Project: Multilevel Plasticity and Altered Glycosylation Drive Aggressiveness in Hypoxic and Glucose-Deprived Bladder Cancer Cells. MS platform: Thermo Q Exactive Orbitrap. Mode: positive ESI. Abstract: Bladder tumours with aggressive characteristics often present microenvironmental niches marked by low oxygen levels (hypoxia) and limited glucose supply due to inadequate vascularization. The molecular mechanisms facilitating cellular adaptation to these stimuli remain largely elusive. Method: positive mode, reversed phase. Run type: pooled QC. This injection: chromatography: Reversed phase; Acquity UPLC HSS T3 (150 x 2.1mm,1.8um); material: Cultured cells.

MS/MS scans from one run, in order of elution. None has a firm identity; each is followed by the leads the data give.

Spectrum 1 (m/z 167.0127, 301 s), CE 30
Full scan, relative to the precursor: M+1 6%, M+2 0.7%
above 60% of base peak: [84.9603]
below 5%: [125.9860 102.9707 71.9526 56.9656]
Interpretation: Reads as inorganic or metal-containing ion. Confidence 0.80.

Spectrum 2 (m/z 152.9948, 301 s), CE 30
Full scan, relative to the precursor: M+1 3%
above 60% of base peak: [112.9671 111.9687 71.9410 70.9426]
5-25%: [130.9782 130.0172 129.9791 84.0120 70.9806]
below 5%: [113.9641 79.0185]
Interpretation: Reads as inorganic or metal-containing ion. Confidence 0.80.

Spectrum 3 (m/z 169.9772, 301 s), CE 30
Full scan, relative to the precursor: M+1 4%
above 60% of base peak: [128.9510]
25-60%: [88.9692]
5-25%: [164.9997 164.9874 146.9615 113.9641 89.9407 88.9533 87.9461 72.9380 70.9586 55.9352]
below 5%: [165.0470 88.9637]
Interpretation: Reads as inorganic or metal-containing ion. Confidence 0.80.

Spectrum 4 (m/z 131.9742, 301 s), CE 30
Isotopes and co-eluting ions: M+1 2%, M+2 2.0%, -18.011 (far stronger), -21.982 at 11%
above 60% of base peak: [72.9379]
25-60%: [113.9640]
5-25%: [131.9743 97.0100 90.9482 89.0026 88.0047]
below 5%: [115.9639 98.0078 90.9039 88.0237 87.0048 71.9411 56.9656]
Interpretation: Reads as inorganic or metal-containing ion. Confidence 0.80.

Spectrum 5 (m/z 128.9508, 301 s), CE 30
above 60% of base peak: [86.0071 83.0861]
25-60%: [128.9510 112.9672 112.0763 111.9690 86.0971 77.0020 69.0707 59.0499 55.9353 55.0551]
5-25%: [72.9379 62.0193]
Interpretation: No formula scored well. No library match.

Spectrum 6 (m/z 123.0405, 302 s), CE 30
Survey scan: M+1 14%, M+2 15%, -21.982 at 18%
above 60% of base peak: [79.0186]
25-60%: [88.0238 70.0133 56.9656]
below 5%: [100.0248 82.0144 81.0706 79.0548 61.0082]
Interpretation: Reads as magnesium adduct ion (MgC4H7N2O+). Confidence 0.75.

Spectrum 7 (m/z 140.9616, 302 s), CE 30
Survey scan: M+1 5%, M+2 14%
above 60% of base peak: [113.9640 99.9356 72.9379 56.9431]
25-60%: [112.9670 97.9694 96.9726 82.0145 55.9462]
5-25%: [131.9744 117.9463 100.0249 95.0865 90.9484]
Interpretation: Reads as inorganic or metal-containing ion. Confidence 0.80.

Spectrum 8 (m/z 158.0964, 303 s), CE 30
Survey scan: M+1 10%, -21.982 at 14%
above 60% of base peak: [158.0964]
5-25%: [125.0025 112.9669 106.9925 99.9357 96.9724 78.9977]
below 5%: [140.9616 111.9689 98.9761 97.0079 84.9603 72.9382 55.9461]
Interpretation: Ion formula probably C11H12N+. May be an in-source fragment.

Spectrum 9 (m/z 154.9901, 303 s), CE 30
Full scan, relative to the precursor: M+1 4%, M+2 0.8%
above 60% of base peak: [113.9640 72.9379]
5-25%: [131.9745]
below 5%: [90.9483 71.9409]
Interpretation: Reads as inorganic or metal-containing ion. Confidence 0.80.

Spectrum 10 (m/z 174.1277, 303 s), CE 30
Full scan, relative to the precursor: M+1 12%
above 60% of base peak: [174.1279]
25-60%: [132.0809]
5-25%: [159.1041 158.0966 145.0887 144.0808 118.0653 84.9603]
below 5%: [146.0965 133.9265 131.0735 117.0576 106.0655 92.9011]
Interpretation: Likely 2,2,4-Trimethyl-1,2-dihydroquinoline, CC1=CC(C)(C)Nc2ccccc21 (C12H15N, [M+H]+). Class: Quinolines and derivatives. Confidence 0.88.
Fragment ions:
  174.1279 C12H16N+ (precursor)
  159.1041 C11H13N+•
  158.0966 C11H12N+ loss of CH4
  146.0965 C10H12N+ loss of C2H4
  145.0887 C10H11N+•
  144.0808 C10H10N+ loss of C2H6
  132.0809 C9H10N+ loss of C3H6
  118.0653 C8H8N+ loss of C4H8
  106.0655 C7H8N+ loss of C5H8
Chance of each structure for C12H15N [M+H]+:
  2,2,4-Trimethyl-1,2-dihydroquinoline, CC1=CC(C)(C)Nc2ccccc21 88%
  none of these 12%

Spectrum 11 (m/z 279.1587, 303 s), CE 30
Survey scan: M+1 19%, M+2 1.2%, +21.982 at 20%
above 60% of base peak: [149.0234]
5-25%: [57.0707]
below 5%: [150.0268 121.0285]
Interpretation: Tentatively Dibutyl phthalate, CCCCOC(=O)c1ccccc1C(=O)OCCCC or a related isomer (C16H22O4, [M+H]+). Class: Benzene and substituted derivatives. Confidence 0.68.
Fragment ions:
  149.0234 C8H5O3+
  57.0707 C4H9+
Chance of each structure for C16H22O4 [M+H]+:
  Dibutyl phthalate, CCCCOC(=O)c1ccccc1C(=O)OCCCC 68%
  Diisobutyl phthalate, CC(C)COC(=O)c1ccccc1C(=O)OCC(C)C 9%
  none of these 23%

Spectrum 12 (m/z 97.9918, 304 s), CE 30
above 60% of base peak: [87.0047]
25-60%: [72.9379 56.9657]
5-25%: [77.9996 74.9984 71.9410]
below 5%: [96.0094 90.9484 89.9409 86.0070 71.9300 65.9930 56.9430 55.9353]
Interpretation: Reads as magnesium adduct ion (MgC2H4NS+). A better scan would help confirm this. Confidence 0.89. The spectrum may be mixed.

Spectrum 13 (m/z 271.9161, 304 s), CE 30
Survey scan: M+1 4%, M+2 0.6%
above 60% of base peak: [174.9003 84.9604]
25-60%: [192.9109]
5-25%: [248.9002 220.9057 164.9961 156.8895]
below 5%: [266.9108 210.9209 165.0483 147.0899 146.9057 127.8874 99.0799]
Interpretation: Reads as inorganic or metal-containing ion. Confidence 0.80.

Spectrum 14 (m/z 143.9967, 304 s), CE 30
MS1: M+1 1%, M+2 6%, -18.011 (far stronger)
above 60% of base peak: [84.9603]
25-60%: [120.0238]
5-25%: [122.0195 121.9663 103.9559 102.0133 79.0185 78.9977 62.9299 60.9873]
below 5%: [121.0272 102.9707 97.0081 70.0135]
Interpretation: Reads as inorganic or metal-containing ion. Confidence 0.80.

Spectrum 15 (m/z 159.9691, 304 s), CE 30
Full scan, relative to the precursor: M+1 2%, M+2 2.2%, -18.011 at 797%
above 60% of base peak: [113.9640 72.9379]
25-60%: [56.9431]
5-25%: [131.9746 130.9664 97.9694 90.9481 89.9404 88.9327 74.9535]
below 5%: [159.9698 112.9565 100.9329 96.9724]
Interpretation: Reads as inorganic or metal-containing ion. Confidence 0.80.

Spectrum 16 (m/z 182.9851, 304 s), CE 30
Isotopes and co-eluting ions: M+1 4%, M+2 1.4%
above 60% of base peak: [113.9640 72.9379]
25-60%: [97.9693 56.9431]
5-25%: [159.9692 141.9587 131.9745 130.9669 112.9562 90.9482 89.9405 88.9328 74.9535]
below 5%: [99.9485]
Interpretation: Reads as inorganic or metal-containing ion. Confidence 0.80.

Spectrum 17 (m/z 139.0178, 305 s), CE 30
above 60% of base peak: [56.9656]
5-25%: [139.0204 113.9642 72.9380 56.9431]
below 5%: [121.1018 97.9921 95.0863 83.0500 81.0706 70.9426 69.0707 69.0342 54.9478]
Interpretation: Reads as inorganic or metal-containing ion. Confidence 0.80. The spectrum may be mixed.

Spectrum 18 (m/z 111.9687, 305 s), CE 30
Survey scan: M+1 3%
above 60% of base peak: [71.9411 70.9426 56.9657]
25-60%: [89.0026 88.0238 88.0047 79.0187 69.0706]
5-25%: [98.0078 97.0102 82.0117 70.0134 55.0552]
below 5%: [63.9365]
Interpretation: No formula scored well. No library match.

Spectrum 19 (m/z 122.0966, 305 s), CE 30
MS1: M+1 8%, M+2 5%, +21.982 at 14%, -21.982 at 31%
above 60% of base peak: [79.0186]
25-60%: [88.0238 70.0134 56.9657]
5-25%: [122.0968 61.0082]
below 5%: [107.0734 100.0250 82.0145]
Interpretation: Ion formula probably C8H12N+. The call may need more than this one scan. Some main peaks are unassigned, so the spectrum may be mixed.

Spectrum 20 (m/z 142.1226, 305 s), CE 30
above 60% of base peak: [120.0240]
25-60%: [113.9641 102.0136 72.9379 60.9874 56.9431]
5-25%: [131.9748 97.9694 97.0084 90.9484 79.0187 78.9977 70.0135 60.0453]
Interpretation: Ion formula probably C8H16NO+. The call may need more than this one scan. Some main peaks are unassigned, so the spectrum may be mixed. The spectrum may be mixed.

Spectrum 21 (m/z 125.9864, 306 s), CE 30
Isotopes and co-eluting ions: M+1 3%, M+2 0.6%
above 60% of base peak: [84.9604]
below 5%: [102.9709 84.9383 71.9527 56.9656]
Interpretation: Reads as inorganic or metal-containing ion. Confidence 0.80.

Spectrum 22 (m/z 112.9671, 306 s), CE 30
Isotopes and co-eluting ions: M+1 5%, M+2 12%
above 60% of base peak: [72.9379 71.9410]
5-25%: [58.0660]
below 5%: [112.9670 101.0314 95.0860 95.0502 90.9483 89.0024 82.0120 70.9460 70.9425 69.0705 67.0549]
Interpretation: Reads as inorganic or metal-containing ion. Confidence 0.80.

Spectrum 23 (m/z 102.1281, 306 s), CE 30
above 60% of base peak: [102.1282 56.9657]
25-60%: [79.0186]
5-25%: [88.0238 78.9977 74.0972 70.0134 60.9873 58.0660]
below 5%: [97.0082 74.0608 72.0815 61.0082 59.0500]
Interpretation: Ion formula probably C6H16N+. The call may need more than this one scan. Some main peaks are unassigned, so the spectrum may be mixed. The spectrum may be mixed.

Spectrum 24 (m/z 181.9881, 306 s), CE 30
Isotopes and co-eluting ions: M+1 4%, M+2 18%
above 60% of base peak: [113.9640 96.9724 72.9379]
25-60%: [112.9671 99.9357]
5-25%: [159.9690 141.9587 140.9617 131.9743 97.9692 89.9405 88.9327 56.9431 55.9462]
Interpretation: Reads as inorganic or metal-containing ion. Confidence 0.80.

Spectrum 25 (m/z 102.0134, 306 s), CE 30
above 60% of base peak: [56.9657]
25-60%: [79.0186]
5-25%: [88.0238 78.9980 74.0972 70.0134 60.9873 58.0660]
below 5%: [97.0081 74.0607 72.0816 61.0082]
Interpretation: No formula scored well. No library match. The spectrum may be mixed.

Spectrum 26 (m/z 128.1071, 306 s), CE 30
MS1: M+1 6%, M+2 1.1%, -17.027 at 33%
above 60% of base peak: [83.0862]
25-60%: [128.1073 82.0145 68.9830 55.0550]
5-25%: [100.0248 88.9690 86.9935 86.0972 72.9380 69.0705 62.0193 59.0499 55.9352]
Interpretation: Ion formula probably C7H14NO+. Confidence 0.86.
Fragment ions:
  128.1073 C7H14NO+ (precursor)
  86.0972 C5H12N+ loss of C2H2O
  83.0862 C6H11+ loss of CH3NO
  69.0705 C5H9+ loss of C2H5NO
  59.0499 C3H7O+ loss of C4H7N
  55.0550 C4H7+ loss of C3H7NO

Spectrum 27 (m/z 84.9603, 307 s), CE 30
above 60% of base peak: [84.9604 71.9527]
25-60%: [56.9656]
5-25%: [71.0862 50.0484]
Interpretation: Reads as inorganic or metal-containing ion. A better scan would help confirm this. Confidence 0.78.

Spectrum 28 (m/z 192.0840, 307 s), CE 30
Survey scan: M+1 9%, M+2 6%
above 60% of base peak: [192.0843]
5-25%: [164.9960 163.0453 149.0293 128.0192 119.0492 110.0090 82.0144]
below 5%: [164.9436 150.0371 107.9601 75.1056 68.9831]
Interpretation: Ion formula probably C11H14NS+. The call may need more than this one scan.

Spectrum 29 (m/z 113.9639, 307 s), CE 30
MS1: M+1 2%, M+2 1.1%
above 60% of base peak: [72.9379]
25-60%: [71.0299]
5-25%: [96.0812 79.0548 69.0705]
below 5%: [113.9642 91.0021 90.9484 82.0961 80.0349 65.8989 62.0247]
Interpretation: No formula scored well. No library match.
